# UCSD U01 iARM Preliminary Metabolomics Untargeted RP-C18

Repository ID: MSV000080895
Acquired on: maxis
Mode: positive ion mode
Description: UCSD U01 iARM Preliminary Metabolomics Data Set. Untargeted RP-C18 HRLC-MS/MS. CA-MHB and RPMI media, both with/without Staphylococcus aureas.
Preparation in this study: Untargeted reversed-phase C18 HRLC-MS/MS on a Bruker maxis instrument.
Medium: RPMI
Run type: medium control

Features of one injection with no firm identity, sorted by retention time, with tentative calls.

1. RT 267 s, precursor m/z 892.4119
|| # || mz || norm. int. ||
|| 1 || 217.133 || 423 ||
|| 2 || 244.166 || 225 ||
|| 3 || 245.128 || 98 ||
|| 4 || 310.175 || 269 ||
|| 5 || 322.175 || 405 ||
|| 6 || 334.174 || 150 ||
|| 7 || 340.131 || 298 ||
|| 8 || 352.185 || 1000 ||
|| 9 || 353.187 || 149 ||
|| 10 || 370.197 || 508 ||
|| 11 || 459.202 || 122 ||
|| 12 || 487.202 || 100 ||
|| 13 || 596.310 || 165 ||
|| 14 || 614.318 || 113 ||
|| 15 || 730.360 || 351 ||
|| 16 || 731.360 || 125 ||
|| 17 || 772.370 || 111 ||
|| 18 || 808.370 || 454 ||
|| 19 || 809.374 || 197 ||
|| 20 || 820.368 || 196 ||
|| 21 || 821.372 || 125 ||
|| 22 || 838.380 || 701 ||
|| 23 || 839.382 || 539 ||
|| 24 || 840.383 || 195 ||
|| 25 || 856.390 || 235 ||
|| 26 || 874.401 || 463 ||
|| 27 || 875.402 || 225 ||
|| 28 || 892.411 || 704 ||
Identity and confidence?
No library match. No confident formula. Precursor loses H2O to 874.401, 2 H2O to 856.390, 3 H2O to 838.380, C6H10O5 to 730.360.

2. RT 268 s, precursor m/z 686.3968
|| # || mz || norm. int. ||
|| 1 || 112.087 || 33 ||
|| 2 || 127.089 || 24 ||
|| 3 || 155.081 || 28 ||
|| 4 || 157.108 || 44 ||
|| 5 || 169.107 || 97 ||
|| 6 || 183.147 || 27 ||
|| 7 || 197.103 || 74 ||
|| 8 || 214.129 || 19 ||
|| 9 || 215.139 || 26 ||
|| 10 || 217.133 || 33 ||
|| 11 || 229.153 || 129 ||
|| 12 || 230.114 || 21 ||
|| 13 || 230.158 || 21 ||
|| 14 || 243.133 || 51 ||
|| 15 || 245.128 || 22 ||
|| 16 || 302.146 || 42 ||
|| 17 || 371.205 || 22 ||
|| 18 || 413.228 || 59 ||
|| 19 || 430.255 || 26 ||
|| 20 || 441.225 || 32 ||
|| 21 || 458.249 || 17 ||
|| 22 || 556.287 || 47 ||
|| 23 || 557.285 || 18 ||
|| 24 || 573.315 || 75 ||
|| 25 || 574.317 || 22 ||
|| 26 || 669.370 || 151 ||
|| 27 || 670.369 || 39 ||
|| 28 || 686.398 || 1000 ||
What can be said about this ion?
Tentatively CCC(C)C(NC(=O)C1CCCN1C(=O)C(Cc1ccccc1)NC(=O)C1CCCN1C(=O)CNC(=O)C(N)CCCNC(=N)N)C(=O)O or a related isomer (C33H51N9O7, [M+H]+).
Possible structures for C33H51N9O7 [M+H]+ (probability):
CCC(C)C(NC(=O)C1CCCN1C(=O)C(Cc1ccccc1)NC(=O)C1CCCN1C(=O)CNC(=O)C(N)CCCNC(=N)N)C(=O)O: 0.62
CC(C)CC(NC(=O)C1CCCN1C(=O)C(Cc1ccccc1)NC(=O)C1CCCN1C(=O)CNC(=O)C(N)CCCNC(=N)N)C(=O)O (in silico): 0.03
not listed: 0.35

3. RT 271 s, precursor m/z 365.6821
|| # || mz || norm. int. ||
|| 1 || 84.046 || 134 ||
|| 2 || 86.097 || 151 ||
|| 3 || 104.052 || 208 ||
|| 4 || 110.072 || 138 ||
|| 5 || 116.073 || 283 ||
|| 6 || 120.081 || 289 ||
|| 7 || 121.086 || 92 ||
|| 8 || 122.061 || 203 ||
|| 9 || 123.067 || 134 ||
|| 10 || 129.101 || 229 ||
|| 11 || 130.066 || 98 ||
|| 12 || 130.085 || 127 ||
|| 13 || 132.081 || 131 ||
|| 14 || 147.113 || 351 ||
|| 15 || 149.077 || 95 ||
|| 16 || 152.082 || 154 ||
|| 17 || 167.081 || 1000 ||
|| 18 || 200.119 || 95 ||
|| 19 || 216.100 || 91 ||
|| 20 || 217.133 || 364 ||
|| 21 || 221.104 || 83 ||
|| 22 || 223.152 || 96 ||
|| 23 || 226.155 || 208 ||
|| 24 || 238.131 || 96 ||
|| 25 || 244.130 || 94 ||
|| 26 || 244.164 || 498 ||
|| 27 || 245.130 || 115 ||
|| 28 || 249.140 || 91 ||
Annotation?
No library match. No confident formula. Small ions: 86.097 C5H12N+, 84.046 C4H6NO+. Possible markers: 86.097 (leucine or isoleucine immonium).

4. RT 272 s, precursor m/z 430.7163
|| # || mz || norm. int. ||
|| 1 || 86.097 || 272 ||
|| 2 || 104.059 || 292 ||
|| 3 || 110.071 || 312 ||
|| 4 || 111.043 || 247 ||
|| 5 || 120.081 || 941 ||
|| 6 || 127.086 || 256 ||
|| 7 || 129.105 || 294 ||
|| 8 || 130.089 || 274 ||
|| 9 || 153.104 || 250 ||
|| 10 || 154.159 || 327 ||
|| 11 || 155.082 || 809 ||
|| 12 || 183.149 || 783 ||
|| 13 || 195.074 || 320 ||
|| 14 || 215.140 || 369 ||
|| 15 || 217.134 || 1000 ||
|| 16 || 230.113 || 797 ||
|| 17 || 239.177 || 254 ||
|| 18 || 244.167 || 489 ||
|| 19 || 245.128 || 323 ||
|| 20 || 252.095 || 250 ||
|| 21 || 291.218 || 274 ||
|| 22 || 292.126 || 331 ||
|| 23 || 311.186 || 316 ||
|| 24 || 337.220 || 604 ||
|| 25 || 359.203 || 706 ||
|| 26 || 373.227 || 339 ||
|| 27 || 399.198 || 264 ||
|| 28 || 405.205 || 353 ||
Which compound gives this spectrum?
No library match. No confident formula. Small ions: 154.159 C10H20N+, 86.097 C5H12N+. Possible markers: 86.097 (leucine or isoleucine immonium).

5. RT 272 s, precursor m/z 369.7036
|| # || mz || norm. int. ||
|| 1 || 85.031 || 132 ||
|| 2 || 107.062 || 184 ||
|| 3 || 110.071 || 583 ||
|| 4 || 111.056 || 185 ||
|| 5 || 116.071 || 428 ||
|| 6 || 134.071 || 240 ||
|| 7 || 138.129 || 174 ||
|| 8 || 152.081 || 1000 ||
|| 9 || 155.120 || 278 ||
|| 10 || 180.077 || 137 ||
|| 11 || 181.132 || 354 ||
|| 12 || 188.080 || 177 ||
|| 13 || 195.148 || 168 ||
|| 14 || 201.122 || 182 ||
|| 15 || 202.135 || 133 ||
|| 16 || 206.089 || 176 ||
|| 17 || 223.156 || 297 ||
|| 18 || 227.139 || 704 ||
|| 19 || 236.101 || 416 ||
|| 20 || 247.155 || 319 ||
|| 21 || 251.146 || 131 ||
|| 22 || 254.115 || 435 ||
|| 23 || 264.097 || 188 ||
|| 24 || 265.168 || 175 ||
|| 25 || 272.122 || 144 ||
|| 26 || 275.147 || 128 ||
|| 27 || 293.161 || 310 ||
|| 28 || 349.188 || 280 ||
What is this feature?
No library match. No confident formula. Small ions: 138.129 C9H16N+, 116.071 C5H10NO2+, 85.031 C4H5O2+.

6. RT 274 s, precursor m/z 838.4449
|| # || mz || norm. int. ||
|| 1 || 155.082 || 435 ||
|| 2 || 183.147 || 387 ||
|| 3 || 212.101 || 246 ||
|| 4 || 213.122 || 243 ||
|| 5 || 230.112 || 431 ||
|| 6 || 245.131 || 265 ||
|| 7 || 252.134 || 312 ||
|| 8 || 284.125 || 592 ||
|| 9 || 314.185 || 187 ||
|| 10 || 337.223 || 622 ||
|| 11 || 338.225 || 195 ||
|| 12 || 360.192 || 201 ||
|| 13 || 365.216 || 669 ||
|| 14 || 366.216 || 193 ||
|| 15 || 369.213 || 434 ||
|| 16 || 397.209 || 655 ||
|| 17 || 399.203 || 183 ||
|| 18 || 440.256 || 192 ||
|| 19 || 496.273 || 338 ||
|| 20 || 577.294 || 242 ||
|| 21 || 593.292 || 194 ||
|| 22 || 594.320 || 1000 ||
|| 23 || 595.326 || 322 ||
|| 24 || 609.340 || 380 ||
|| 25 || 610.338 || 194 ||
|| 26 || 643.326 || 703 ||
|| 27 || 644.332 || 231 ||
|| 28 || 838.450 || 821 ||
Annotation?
C41H60N9O10+; most likely C41H59N9O10 as [M+H]+. No structure assigned. This scan alone may not settle the call.
Possible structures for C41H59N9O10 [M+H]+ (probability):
CCC(C)C(NC(=O)C1CCCN1C(=O)CNC(=O)C1CCCN1C(=O)C(Cc1ccccc1)NC(=O)C1CCCN1)C(=O)N1CCCC1C(=O)NC(CC(N)=O)C(=O)O: 0.42
CC(C)CC(NC(=O)C1CCCN1C(=O)CNC(=O)C1CCCN1C(=O)C(Cc1ccccc1)NC(=O)C1CCCN1)C(=O)N1CCCC1C(=O)NC(CC(N)=O)C(=O)O (in silico): 0.04
not listed: 0.54

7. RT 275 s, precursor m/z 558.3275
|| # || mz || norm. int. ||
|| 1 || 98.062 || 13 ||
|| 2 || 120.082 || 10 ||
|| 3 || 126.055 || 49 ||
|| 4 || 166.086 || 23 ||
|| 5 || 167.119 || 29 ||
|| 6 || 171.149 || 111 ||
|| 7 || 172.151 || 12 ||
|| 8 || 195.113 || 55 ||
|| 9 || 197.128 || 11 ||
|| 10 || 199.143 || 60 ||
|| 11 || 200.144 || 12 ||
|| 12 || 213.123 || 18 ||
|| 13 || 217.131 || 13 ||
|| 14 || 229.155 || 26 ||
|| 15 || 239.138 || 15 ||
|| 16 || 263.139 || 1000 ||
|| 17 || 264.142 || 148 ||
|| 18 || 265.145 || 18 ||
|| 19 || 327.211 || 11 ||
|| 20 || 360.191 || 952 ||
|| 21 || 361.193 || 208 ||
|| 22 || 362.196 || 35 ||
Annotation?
[M+H]+ of C29H43N5O6; probably CC(C)C(N)C(=O)NC(C(=O)N1CCCC1C(=O)N1CCCC1C(=O)NC(Cc1ccccc1)C(=O)O)C(C)C or a near isomer.
Possible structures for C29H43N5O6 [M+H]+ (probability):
CC(C)C(N)C(=O)NC(C(=O)N1CCCC1C(=O)N1CCCC1C(=O)NC(Cc1ccccc1)C(=O)O)C(C)C: 0.78
not listed: 0.22

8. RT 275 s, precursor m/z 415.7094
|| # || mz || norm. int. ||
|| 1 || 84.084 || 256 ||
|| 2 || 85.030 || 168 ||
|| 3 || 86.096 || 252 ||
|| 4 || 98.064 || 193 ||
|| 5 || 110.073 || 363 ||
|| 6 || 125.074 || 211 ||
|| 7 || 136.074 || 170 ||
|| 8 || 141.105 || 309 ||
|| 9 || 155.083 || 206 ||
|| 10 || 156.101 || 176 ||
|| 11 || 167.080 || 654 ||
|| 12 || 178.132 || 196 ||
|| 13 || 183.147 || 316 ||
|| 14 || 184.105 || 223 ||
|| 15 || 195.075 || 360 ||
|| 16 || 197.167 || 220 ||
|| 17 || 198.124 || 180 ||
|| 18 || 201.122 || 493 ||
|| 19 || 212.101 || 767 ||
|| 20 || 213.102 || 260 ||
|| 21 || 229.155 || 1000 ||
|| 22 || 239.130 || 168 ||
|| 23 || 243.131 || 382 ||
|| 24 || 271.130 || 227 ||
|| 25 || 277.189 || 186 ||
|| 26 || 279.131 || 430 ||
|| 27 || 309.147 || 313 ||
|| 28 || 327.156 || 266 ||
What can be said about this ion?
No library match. No confident formula. Small ions: 86.096 C5H12N+, 85.030 C4H5O2+. Possible markers: 86.096 (leucine or isoleucine immonium).
